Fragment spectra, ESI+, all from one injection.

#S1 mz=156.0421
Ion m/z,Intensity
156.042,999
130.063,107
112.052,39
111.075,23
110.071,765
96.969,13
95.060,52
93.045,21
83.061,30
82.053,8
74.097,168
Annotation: Likely inorganic or metal-containing ion. A better scan would help confirm this. Estimated probability 0.78. RT 0.2 min.

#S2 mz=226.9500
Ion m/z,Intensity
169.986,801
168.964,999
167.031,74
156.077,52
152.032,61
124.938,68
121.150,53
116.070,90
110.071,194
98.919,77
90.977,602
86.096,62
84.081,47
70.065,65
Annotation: No confident match or formula. RT 0.3 min.

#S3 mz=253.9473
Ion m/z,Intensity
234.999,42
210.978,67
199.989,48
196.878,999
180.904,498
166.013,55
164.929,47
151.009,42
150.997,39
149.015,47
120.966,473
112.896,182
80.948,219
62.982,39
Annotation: Likely inorganic or metal-containing ion. Estimated probability 0.80. RT 0.3 min.

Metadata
Organism: Mus musculus
Mass spectrometer: Q Exactive
Preparation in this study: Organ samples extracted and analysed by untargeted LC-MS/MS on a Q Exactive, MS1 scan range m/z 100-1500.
This injection: material: lung; sex: female
Study: ABX 3D Mouse Plates 22-28
